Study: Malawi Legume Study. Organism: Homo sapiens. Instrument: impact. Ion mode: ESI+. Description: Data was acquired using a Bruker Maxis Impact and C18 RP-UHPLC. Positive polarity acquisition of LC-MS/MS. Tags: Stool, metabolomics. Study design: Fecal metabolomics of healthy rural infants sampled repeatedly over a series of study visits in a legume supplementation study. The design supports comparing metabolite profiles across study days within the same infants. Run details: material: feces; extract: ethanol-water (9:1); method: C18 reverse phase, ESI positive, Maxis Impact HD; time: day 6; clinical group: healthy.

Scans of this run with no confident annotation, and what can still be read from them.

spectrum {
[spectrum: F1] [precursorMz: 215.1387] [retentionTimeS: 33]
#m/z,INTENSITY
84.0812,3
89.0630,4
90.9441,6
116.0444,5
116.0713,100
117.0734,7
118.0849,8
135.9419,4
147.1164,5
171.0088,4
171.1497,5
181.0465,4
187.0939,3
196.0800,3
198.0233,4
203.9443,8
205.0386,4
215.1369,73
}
Fragments with one fitting formula: 171.1497 C9H19N2O+, 116.0713 C5H10NO2+. Candidate ion formulas, none certain: C10H19N2O3+, score 0.11. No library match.

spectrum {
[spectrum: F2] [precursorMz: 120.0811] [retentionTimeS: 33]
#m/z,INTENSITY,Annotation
77.0377,1,
93.0681,2,
94.0750,1,
102.0497,1,
103.0548,11,C8H7+
104.0575,1,
120.0813,100,C8H10N+ precursor
}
The ion is C8H10N+. A better scan would help confirm this. (p = 0.96)

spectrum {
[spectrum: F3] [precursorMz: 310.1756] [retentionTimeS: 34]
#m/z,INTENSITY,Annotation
98.0606,8,C5H8NO+
116.0718,5,C5H10NO2+
117.0739,2,
126.0553,7,C6H8NO2+
167.1179,5,C9H15N2O+
195.1114,8,
197.1298,3,
213.1235,75,C10H17N2O3+
214.1229,9,C14H16NO+
310.1771,100,C15H24N3O4+ precursor
}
[M+H]+ of C15H23N3O4; probably Pro-Pro-Pro, O=C(O)C1CCCN1C(=O)C1CCCN1C(=O)C1CCCN1 or a near isomer. (p = 0.74).
Possible structures for C15H23N3O4 [M+H]+ (probability): Pro-Pro-Pro, O=C(O)C1CCCN1C(=O)C1CCCN1C(=O)C1CCCN1 (0.74); other (0.26)

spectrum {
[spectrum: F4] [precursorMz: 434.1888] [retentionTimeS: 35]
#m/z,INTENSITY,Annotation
127.0856,4,
141.1024,1,C7H13N2O+
146.1703,2,
166.0853,1,C7H10N4O+•
169.0978,12,C8H13N2O2+
170.1013,2,
173.0773,2,
183.1168,2,C14H15+
193.0436,2,C9H9N2OS+
198.1567,1,
201.0710,8,
240.1699,2,
257.2001,2,
268.0780,1,C13H16O4S+•
272.1110,2,
272.1422,2,
273.1523,1,C14H25O3S+
289.1675,2,
306.1303,3,C12H24N3O2S2+
314.1792,1,
323.1566,5,
337.0959,2,
374.1689,2,C15H28N5O2S2+
392.1770,6,
393.1547,1,
416.1771,2,
417.1730,2,
434.1883,100,C17H32N5O4S2+ precursor
}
C17H32N5O4S2+; most likely C17H31N5O4S2 as [M+H]+. No structure assigned. A better scan would help confirm this. (p = 0.77)

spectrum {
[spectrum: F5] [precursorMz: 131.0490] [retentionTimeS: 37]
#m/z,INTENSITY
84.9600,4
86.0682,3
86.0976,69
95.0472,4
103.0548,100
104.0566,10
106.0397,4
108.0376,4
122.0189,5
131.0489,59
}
Neutral losses: CO to 103.0548. Fragments with one fitting formula: 103.0548 C8H7+. No confident formula. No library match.

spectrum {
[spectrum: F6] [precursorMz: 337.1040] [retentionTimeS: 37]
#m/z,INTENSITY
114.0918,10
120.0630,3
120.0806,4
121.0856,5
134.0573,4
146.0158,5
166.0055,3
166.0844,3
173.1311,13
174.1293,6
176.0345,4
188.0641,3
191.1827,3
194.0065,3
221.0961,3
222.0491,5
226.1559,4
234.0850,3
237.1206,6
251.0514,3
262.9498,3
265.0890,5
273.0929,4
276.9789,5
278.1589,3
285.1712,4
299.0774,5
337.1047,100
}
Fragments with one fitting formula: 120.0806 C8H10N+, 114.0918 C6H12NO+. Often a marker: 120.0806 (phenylalanine immonium); isomers are possible. No confident formula. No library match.

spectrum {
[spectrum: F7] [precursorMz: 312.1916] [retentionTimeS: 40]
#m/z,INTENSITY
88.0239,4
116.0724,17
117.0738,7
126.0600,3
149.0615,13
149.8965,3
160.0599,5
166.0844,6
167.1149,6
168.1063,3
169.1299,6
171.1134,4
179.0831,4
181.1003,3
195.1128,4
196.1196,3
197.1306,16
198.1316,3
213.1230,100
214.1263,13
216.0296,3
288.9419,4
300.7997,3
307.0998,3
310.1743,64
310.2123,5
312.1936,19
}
Ion formula probably C15H26N3O4+. A better scan would help confirm this.

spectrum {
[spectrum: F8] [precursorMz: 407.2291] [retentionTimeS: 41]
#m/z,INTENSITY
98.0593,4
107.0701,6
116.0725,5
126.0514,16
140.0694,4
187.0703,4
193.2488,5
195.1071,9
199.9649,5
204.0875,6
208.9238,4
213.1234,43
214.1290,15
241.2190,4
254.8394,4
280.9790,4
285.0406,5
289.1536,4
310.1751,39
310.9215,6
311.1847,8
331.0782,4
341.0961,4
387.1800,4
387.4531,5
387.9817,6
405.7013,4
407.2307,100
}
Ion formula probably C20H31N4O5+.

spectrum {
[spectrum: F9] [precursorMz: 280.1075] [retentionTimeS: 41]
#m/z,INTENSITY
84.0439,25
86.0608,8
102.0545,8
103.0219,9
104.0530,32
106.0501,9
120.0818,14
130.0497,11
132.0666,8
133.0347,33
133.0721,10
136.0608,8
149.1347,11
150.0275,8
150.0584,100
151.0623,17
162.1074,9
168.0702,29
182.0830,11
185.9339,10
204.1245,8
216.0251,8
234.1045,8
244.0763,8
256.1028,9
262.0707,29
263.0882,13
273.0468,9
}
Fragments with one fitting formula: 132.0666 C5H10NO3+, 130.0497 C5H8NO3+, 120.0818 C8H10N+, 106.0501 C3H8NO3+, 86.0608 C4H8NO+. No confident formula. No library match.

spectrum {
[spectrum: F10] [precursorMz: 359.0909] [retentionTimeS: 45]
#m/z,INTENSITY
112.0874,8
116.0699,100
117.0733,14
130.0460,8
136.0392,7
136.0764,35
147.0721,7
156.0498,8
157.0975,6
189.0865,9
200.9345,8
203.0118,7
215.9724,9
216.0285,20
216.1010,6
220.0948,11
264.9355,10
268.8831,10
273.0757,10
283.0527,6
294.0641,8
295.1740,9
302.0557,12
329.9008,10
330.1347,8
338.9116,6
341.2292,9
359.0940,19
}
Ion formula probably C14H19N2O7S+. A better scan would help confirm this.

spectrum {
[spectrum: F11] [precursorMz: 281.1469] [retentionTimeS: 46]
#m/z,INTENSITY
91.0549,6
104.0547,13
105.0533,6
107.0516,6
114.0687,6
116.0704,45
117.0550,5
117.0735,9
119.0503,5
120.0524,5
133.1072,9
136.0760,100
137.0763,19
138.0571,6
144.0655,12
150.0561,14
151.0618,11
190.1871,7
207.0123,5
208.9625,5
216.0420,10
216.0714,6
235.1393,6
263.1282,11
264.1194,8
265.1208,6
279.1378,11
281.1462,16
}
Fragments with one fitting formula: 144.0655 C6H10NO3+, 117.0550 C5H9O3+, 116.0704 C5H10NO2+. No confident formula. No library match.

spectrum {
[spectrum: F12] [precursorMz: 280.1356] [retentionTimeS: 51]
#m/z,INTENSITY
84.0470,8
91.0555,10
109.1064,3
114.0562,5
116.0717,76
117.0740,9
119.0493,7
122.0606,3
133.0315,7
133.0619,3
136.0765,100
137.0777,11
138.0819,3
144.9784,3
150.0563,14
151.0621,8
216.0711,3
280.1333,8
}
Fragments with one fitting formula: 136.0765 C8H10NO+, 116.0717 C5H10NO2+. Often a marker: 136.0765 (tyrosine immonium); isomers are possible. Candidate ion formulas, none certain: C15H22NO2S+, score 0.11. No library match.

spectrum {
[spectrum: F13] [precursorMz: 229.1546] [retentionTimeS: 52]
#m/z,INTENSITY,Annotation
84.0829,4,
86.0967,100,C5H12N+
114.0826,5,
116.0718,98,C5H10NO2+
117.0742,4,
146.9899,6,
151.0105,5,
160.9237,9,
163.9142,7,
165.9908,5,
170.0285,4,
172.1360,5,
179.9504,6,
181.0072,4,
181.0825,6,
181.9544,5,
182.0831,6,
186.0509,5,
187.0042,8,
200.9806,6,
204.9765,4,
207.0549,10,
210.1115,4,
211.0118,8,
211.9414,6,
220.9639,5,
227.1203,5,
229.1548,77,C11H21N2O3+ precursor
}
C11H21N2O3+; most likely C11H20N2O3 as [M+H]+. No structure assigned. Likely class: Carboxylic acids and derivatives. (p = 0.87).
Possible structures for C11H20N2O3 [M+H]+ (probability): Leucylproline, CC(C)CC(N)C(=O)N1CCCC1C(=O)O (0.15); H-Ile-Pro-OH, CCC(C)C(N)C(=O)N1CCCC1C(=O)O (0.12); other (0.73)

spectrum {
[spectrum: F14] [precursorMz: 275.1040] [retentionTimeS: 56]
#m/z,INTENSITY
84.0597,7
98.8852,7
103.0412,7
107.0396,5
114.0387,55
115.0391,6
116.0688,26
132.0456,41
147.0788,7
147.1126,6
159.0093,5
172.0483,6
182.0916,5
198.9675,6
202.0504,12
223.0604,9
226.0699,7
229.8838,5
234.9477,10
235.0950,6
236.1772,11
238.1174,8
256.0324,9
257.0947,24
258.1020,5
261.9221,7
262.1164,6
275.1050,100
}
Neutral losses: H2O to 257.0947. Fragments with one fitting formula: 147.1126 C6H15N2O2+. No confident formula. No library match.

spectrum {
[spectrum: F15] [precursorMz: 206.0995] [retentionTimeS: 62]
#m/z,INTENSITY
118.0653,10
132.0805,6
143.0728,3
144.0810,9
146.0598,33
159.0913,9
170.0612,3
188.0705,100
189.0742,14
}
Fragments with one fitting formula: 144.0810 C10H10N+, 132.0805 C9H10N+, 118.0653 C8H8N+. No confident formula. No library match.

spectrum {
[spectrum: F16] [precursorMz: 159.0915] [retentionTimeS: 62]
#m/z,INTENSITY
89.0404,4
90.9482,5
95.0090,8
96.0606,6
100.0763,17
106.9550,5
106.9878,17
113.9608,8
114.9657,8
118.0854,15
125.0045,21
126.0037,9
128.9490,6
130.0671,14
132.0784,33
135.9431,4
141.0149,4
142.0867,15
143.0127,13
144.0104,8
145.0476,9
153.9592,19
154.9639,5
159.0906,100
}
Fragments with one fitting formula: 100.0763 C5H10NO+. No confident formula. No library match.

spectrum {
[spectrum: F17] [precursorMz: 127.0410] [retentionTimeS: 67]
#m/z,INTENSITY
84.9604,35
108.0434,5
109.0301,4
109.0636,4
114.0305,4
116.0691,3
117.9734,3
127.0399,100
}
Reads as inorganic or metal-containing ion. A better scan would help confirm this. (p = 0.77)

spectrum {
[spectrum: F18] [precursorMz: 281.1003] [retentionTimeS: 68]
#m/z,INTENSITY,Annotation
102.0353,9,
104.0529,6,
127.1122,9,
130.0489,11,
133.0361,6,
136.0611,100,C4H10NO4+
137.0614,9,
140.0353,6,C6H6NO3+
144.9944,7,
154.0017,11,
161.9687,8,
162.0420,28,C6H4N5O+
173.0829,10,C9H9N4+
186.0745,7,
189.0056,7,
191.1839,10,
210.1493,15,
211.0935,9,
221.1503,8,
227.9743,8,
230.1573,6,
231.9875,8,
234.1239,9,
236.0390,11,
238.1086,8,
245.2260,8,
247.2364,10,
}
C10H13N6O4+; most likely C10H12N6O4 as [M+H]+. No structure assigned. A better scan would help confirm this. (p = 0.85).
Possible structures for C10H12N6O4 [M+H]+ (probability): 3-hydroxy-2-(7H-purin-6-ylcarbamoylamino)butanoic acid, CC(O)C(NC(=O)Nc1ncnc2nc[nH]c12)C(=O)O (0.12); other (0.88)

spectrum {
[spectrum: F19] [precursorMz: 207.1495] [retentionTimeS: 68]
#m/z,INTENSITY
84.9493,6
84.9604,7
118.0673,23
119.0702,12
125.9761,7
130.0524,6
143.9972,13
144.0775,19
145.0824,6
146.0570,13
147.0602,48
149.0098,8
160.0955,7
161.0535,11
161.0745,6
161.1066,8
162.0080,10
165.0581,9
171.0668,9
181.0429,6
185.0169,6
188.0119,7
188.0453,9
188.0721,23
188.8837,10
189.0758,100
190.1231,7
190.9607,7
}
Ion formula probably C12H19N2O+. Much of the strong signal is not assigned to this ion.
